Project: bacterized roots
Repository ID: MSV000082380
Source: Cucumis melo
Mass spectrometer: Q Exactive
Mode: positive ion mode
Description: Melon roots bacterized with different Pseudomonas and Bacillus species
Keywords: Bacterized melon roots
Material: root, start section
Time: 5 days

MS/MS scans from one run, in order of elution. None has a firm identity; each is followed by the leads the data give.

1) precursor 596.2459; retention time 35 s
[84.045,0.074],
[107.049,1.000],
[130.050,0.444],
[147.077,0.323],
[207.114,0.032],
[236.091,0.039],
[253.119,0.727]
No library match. Candidate ion formulas, none certain: C27H38N3O12+, score 0.29. Fragments with one fitting formula: 147.077 C5H11N2O3+, 130.050 C5H8NO3+, 107.049 C7H7O+, 84.045 C4H6NO+.

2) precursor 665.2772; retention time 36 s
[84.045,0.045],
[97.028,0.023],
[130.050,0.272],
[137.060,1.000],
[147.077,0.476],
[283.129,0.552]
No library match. No confident formula. Fragments with one fitting formula: 147.077 C5H11N2O3+, 130.050 C5H8NO3+.

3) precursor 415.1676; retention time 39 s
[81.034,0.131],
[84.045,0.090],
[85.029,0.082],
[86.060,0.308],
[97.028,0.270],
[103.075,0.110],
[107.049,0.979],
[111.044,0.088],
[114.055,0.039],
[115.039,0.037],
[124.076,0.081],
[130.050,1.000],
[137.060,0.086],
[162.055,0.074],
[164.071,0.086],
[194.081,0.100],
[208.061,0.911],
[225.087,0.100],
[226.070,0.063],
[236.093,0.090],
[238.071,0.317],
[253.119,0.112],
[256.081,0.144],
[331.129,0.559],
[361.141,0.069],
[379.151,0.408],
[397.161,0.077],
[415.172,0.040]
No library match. No confident formula. Fragments with one fitting formula: 130.050 C5H8NO3+, 124.076 C7H10NO+, 111.044 C6H7O2+, 107.049 C7H7O+, 103.075 C5H11O2+, 97.028 C5H5O2+, 86.060 C4H8NO+, 85.029 C4H5O2+, 84.045 C4H6NO+, 81.034 C5H5O+.

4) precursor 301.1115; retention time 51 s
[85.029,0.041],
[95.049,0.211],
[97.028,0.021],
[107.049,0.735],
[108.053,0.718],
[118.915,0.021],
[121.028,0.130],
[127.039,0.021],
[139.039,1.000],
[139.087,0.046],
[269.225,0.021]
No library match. No confident formula. Fragments with one fitting formula: 139.039 C7H7O3+, 107.049 C7H7O+, 95.049 C6H7O+.

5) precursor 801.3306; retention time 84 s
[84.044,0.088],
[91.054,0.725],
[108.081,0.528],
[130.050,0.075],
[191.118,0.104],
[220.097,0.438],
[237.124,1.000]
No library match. No confident formula. Fragments with one fitting formula: 130.050 C5H8NO3+, 108.081 C7H10N+, 91.054 C7H7+, 84.044 C4H6NO+.

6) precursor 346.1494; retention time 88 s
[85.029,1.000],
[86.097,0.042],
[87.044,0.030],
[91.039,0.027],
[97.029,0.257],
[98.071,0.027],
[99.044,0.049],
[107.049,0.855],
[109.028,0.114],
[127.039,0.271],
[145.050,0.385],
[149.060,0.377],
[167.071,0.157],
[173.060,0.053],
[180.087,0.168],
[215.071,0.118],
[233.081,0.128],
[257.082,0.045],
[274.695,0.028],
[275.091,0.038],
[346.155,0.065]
[M+NH4]+ of C15H20O8; a weak lead is O=C(O)CCc1ccc(OC2OC(CO)C(O)C(O)C2O)cc1 or something close to it. Class: Organooxygen compounds.
Fragment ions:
- m/z 257.082 C15H13O4+
- m/z 233.081 C13H13O4+
- m/z 215.071 C13H11O3+
- m/z 180.087 C6H14NO5+
- m/z 173.060 C11H9O2+
- m/z 167.071 C9H11O3+
- m/z 149.060 C9H9O2+
- m/z 145.050 C6H9O4+
- m/z 127.039 C6H7O3+
- m/z 109.028 C6H5O2+
- m/z 107.049 C7H7O+
- m/z 99.044 C5H7O2+
- m/z 97.029 C5H5O2+
- m/z 85.029 C4H5O2+
Candidates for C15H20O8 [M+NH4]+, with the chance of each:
- 59% O=C(O)CCc1ccc(OC2OC(CO)C(O)C(O)C2O)cc1
- 11% COC(=O)Cc1ccc(OC2OC(CO)C(O)C(O)C2O)cc1
- 4% Dihydromelilotoside, O=C(O)CCc1ccccc1OC1OC(CO)C(O)C(O)C1O
- 26% none of these

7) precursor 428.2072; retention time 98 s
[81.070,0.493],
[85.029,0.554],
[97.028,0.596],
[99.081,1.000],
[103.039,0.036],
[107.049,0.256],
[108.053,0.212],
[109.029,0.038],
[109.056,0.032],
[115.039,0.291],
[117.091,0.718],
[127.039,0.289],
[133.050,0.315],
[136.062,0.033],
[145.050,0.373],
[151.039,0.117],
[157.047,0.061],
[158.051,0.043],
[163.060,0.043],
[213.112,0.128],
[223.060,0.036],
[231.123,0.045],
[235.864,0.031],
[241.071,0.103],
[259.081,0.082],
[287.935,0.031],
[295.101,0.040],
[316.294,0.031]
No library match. Candidate ion formulas, none certain: C24H30NO6+, score 0.75. Under C24H30NO6+: peaks explained: 241.071 C11H13O6+, 231.123 C11H19O5+, 213.112 C11H17O4+, 163.060 C6H11O5+, 151.039 C8H7O3+, 145.050 C6H9O4+, 133.050 C5H9O4+, 127.039 C6H7O3+, 117.091 C6H13O2+, 115.039 C5H7O3+, 107.049 C7H7O+, 99.081 C6H11O+, 97.028 C5H5O2+, 85.029 C4H5O2+, 81.070 C6H9+.

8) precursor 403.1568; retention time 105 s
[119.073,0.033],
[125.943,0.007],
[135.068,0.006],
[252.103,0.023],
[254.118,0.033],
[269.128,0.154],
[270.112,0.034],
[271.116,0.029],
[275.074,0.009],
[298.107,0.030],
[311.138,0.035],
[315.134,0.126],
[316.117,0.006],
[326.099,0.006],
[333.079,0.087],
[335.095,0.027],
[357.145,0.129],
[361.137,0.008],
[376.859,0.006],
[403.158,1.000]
Composition C16H28NaO10+; not identified further. Another ion of the same compound would help confirm this.

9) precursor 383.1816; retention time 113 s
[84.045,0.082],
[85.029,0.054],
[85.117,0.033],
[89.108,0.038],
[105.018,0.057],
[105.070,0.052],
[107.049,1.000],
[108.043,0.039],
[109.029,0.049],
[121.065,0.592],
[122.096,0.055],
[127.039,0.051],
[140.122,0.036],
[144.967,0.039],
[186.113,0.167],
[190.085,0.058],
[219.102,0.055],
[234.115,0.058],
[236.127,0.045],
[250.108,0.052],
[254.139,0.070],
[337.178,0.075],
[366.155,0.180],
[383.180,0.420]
Ion C18H27N2O7+, likely [M+H]+ of C18H26N2O7; structure open. Class: Carboxylic acids and derivatives. A better scan would help confirm this.
Fragment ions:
- m/z 383.180 C18H27N2O7+ (precursor)
- m/z 366.155 C18H24NO7+
- m/z 254.139 C13H20NO4+
- m/z 250.108 C13H16NO4+
- m/z 219.102 C13H15O3+
- m/z 186.113 C9H16NO3+
- m/z 127.039 C6H7O3+
- m/z 122.096 C8H12N+
- m/z 121.065 C8H9O+
- m/z 109.029 C6H5O2+
- m/z 107.049 C7H7O+
- m/z 105.070 C8H9+
- m/z 105.018 C3H5O4+
- m/z 85.029 C4H5O2+
- m/z 84.045 C4H6NO+

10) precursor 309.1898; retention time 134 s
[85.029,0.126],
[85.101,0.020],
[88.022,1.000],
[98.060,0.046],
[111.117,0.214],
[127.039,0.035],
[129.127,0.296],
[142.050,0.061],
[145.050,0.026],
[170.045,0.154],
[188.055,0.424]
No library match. No confident formula. Mass differences fit C6H12O6 to 129.127. Fragments with one fitting formula: 142.050 C6H8NO3+, 129.127 C8H17O+, 111.117 C8H15+, 85.029 C4H5O2+.

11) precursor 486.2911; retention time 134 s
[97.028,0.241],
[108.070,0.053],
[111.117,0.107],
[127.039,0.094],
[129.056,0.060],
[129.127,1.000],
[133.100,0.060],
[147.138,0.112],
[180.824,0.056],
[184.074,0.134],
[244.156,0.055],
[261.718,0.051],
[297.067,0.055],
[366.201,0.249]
Ion C21H44NO11+, likely [M+NH4]+ of C21H40O11; structure open.
Fragment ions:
- m/z 184.074 C9H12O4+•
- m/z 147.138 C8H19O2+
- m/z 129.127 C8H17O+
- m/z 127.039 C6H7O3+
- m/z 111.117 C8H15+
- m/z 97.028 C5H5O2+

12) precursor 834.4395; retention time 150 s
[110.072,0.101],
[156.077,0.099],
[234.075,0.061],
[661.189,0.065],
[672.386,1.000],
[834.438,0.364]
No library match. No confident formula. Mass differences fit C6H10O5 to 672.386. Fragments with one fitting formula: 156.077 C6H10N3O2+.

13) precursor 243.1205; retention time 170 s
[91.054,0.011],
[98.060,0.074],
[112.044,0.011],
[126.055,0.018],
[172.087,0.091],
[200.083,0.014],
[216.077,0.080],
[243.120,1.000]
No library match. No confident formula. Fragments with one fitting formula: 98.060 C5H8NO+, 91.054 C7H7+.

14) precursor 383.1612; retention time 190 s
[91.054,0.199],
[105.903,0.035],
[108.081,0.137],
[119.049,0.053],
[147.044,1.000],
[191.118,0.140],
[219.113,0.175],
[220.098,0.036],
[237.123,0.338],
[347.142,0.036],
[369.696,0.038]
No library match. Candidate ion formulas, none certain: C21H23N2O5+, score 0.52. If right, neutral C21H22N2O5, [M+H]+. Under C21H23N2O5+: peaks explained: 237.123 C12H17N2O3+, 219.113 C12H15N2O2+, 191.118 C11H15N2O+, 147.044 C9H7O2+, 119.049 C8H7O+, 108.081 C7H10N+, 91.054 C7H7+.

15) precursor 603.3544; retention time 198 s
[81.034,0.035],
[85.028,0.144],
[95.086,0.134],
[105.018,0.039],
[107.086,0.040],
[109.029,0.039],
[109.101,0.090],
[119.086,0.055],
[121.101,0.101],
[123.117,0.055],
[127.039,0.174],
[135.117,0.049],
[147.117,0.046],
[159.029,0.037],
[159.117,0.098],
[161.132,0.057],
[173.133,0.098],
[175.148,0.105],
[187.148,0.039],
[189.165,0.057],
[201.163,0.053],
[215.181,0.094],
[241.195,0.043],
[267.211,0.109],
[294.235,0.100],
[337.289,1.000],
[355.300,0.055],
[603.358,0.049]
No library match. Candidate ion formulas, none certain: C34H51O9+, score 0.61. If right, neutral C34H50O9, [M+H]+. Under C34H51O9+: main product ions: 355.300 C25H39O+, 337.289 C25H37+, 267.211 C20H27+, 241.195 C18H25+, 215.181 C16H23+, 201.163 C15H21+, 189.165 C14H21+, 175.148 C13H19+, 173.133 C13H17+, 161.132 C12H17+, 159.117 C12H15+, 147.117 C11H15+, 135.117 C10H15+, 127.039 C6H7O3+, 123.117 C9H15+, 121.101 C9H13+, 119.086 C9H11+, 109.101 C8H13+, 107.086 C8H11+, 95.086 C7H11+, 85.028 C4H5O2+.
